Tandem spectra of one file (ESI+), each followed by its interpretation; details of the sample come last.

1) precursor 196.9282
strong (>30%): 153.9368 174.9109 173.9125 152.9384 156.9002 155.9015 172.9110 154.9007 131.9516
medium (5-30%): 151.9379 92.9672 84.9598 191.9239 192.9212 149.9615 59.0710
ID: Likely inorganic or metal-containing ion. It comes off at 0.7 min. Energy setting: 30.

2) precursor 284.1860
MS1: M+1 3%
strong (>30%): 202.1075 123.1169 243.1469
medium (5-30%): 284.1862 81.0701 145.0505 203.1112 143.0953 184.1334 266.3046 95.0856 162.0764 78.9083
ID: Likely multiply charged ion. Another ion of the same compound would help confirm this. It comes off at 3.8 min. Energy setting: 30.

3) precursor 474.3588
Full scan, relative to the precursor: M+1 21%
strong (>30%): 414.3364 [C27H44NO2+] 273.2216 [C19H29O+]
medium (5-30%): 396.3248 385.3148 161.1109 266.8267 53.9993
ID: Tentative composition C29H48NO4+. Likely class: Steroids and steroid derivatives. It comes off at 5.0 min. Energy setting: 30.

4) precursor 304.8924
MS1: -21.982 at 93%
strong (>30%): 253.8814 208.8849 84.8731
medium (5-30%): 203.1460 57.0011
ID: Likely inorganic or metal-containing ion. It comes off at 1.6 min. Energy setting: 30.

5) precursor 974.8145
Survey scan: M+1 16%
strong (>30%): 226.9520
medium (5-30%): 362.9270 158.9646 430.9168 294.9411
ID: Likely salt cluster ion: C14H10O24F6Na13+. It comes off at 0.7 min. Energy setting: 30.

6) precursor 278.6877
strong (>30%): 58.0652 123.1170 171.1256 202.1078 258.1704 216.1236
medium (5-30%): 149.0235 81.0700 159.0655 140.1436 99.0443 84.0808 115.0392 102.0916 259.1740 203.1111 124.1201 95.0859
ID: Low-mass fragments fit 58.0652 C3H8N+. The spectrum may be mixed. It comes off at 3.7 min. Energy setting: 30.

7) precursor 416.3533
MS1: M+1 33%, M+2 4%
strong (>30%): 416.3534 [C27H46NO2+ precursor]
medium (5-30%): 398.3424 [C27H44NO+] 273.2226 [C19H29O+]
weak (<5%): 92.8655
ID: Likely Tomatidine, CC1CCC2(NC1)OC1CC3C4CCC5CC(O)CCC5(C)C4CCC3(C)C1C2C (C27H45NO2, [M+H]+). Likely class: Steroids and steroid derivatives. It comes off at 4.2 min. Energy setting: 30.
Candidates for C27H45NO2 [M+H]+, with the chance of each: Tomatidine, CC1CCC2(NC1)OC1CC3C4CCC5CC(O)CCC5(C)C4CCC3(C)C1C2C (76%) | not listed (24%)

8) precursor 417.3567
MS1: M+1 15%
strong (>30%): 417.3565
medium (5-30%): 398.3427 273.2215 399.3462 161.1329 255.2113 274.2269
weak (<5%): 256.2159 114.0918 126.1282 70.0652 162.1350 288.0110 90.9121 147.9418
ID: Likely Tomatidine, CC1CCC2(NC1)OC1CC3C4CCC5CC(O)CCC5(C)C4CCC3(C)C1C2C (C27H45NO2, [M+H]+). Likely class: Steroids and steroid derivatives. What was isolated is the M+1 isotope of that ion. It comes off at 4.9 min. Energy setting: 30.

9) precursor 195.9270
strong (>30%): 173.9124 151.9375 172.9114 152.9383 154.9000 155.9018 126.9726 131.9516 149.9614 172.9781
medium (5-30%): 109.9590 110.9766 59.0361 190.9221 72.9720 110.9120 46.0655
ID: Likely inorganic or metal-containing ion. It comes off at 0.7 min. Energy setting: 30.

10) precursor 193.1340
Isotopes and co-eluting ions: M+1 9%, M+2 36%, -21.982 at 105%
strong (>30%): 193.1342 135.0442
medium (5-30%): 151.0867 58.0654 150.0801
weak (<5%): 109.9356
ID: Mass differences fit C3H6 to 151.0867. Low-mass fragments fit 151.0867 C8H11N2O+, 58.0654 C3H8N+. It comes off at 4.5 min. Energy setting: 30.

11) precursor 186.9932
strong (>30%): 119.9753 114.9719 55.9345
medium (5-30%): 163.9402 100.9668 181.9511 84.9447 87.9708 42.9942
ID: Likely inorganic or metal-containing ion. The spectrum may be mixed. It comes off at 1.0 min. Energy setting: 30.

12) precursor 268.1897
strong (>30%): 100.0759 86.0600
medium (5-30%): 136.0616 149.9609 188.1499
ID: Low-mass fragments fit 136.0616 C5H6N5+, 100.0759 C5H10NO+, 86.0600 C4H8NO+. The spectrum may be mixed. It comes off at 5.4 min. Energy setting: 30.

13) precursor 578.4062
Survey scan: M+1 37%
strong (>30%): 578.4058 [C33H56NO7+ precursor]
medium (5-30%): 560.3953 [C33H54NO6+] 255.2114 [C19H27+]
weak (<5%): 561.3987 161.1332 [C12H17+] 114.0915 [C6H12NO+] 435.2739 [C25H39O6+] 256.2147 273.2218 [C19H29O+] 70.0654 [C4H8N+] 126.1277 [C8H16N+] 147.1172 [C11H15+] 91.0392 [C3H7O3+] 124.1121 [C8H14N+] 145.1017 [C11H13+]
ID: Likely CC1CCC2(NC1)OC1CC3C4CCC5CC(OC6OC(CO)C(O)C(O)C6O)CCC5(C)C4CCC3(C)C1C2C or a close isomer (C33H55NO7, [M+H]+). Likely class: Steroids and steroid derivatives. It comes off at 4.2 min. Energy setting: 30.
Candidates for C33H55NO7 [M+H]+, with the chance of each: CC1CCC2(NC1)OC1CC3C4CCC5CC(OC6OC(CO)C(O)C(O)C6O)CCC5(C)C4CCC3(C)C1C2C (71%) | not listed (29%)

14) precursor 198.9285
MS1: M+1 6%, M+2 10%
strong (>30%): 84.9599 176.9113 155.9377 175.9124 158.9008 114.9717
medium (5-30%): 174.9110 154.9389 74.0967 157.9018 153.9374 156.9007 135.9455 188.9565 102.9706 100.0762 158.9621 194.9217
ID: Likely inorganic or metal-containing ion. It comes off at 0.7 min. Energy setting: 30.

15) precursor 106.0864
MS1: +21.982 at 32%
strong (>30%): 106.0864 [C4H12NO2+ precursor] 88.0758 [C4H10NO+] 60.0445 [C2H6NO+] 70.0653 [C4H8N+]
medium (5-30%): 88.0396 44.0497 [C2H6N+] 45.0336 [C2H5O+] 42.0340 [C2H4N+]
weak (<5%): 45.9397 66.9800
ID: Likely Diethanolamine, OCCNCCO (C4H11NO2, [M+H]+). Likely class: Organonitrogen compounds. It comes off at 0.8 min. Energy setting: 30.
Candidates for C4H11NO2 [M+H]+, with the chance of each: Diethanolamine, OCCNCCO (86%) | not listed (14%)

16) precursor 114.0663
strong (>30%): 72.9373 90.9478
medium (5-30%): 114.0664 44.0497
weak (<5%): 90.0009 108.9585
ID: Tentative composition C4H8N3O+. Much of the strong signal is not assigned to this ion. The spectrum may be mixed. It comes off at 3.2 min. Energy setting: 30.

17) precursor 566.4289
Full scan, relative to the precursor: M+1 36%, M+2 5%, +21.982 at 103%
strong (>30%): 566.4297 [C30H56N5O5+ precursor] 548.4168 [C30H54N5O4+] 322.2498 [C18H32N3O2+] 435.3350
medium (5-30%): 209.1667 549.4237 114.0915 [C6H12NO+] 453.3460 228.1593 [C12H22NO3+] 339.2755 [C18H35N4O2+] 226.1945 341.2440 [C18H33N2O4+] 96.0801 [C6H10N+] 355.7780 115.9190
ID: C30H56N5O5+; most likely C30H55N5O5 as [M+H]+. No structure assigned. It comes off at 4.0 min. Energy setting: 30.
Candidates for C30H55N5O5 [M+H]+, with the chance of each: O=C1CCCCCNC(=O)CCCCCNC(=O)CCCCCNC(=O)CCCCCNC(=O)CCCCCN1 (45%) | not listed (55%)

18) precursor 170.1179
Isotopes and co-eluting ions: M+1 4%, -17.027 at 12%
strong (>30%): 89.0713 46.0653 [C2H8N+] 72.0446 [C3H6NO+] 125.0964 [C8H13O+] 97.1013 [C7H13+] 114.9718 107.0858 [C8H11+] 83.0859 [C6H11+] 128.9509 170.1169 [C9H16NO2+ precursor] 55.0543 [C4H7+] 135.0807 [C9H11O+] 142.1227 [C8H16NO+] 60.0010
medium (5-30%): 127.0897 109.1013 [C8H13+]
ID: Composition C9H16NO2+; not identified further. It comes off at 3.9 min. Energy setting: 30.

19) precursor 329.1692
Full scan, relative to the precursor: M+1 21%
strong (>30%): 72.0809 [C4H10N+]
medium (5-30%): 284.1122 65.0608 67.0567 91.0545 [C7H7+]
ID: C19H25N2OS+; most likely C19H24N2OS as [M+H]+. No structure assigned. It comes off at 4.9 min. Energy setting: 30.

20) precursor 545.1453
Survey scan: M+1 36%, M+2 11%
strong (>30%): 271.0608 [C15H11O5+]
medium (5-30%): 93.0978 99.8932 123.8847 219.8637 116.9568
ID: Tentative composition C30H25O10+. It comes off at 4.3 min. Energy setting: 30.

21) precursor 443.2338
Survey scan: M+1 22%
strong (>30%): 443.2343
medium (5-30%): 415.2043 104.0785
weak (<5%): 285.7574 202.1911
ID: Tentative composition C28H31N2O3+. It comes off at 5.5 min. Energy setting: 30.

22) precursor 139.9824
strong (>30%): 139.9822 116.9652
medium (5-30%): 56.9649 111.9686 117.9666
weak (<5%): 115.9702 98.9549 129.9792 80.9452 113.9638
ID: Likely inorganic or metal-containing ion. A better scan would help confirm this. It comes off at 3.0 min. Energy setting: 30.

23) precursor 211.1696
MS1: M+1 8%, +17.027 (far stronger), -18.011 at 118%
strong (>30%): 95.0857 [C7H11+] 175.1483 [C13H19+] 83.0856 [C6H11+] 81.0700 [C6H9+] 109.1015 [C8H13+] 55.0544 [C4H7+] 133.1021 [C10H13+] 119.0861 67.0545 [C5H7+] 69.0702 [C5H9+]
medium (5-30%): 93.0701 [C7H9+] 126.0913 97.1011 [C7H13+] 193.1600 [C13H21O+] 147.1172 [C11H15+] 97.0649 [C6H9O+] 107.0861 [C8H11+] 111.0807 [C7H11O+]
ID: Probably FA 13:1;O, C13H24O3, as [M+H-H2O]+. It comes off at 5.3 min. Energy setting: 30.

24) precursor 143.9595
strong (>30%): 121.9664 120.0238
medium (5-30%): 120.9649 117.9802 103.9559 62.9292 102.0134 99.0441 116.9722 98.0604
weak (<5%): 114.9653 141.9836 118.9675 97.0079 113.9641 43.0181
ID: Unknown. It comes off at 0.1 min. Energy setting: 30.

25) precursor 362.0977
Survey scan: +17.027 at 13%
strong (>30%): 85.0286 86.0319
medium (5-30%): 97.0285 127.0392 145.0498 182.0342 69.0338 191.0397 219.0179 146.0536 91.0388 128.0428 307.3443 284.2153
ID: Mass differences fit C6H12O6 to 182.0342. Low-mass fragments fit 145.0498 C6H9O4+, 127.0392 C6H7O3+, 97.0285 C5H5O2+, 91.0388 C3H7O3+, 85.0286 C4H5O2+, 69.0338 C4H5O+. It comes off at 0.8 min. Energy setting: 30.

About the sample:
Acquired on: Thermo Orbitrap Exploris 120
This injection: material: sterilized milk culture; method: positive ion mode; group: psychrophile; strain: isolate A40; treatment: psychrophilic isolate inoculated, 6.5 C for 10 days; chromatography: Reversed phase; ACQUITY UPLC HSS T3 (150 x 2.1mm,1.8um)
Title: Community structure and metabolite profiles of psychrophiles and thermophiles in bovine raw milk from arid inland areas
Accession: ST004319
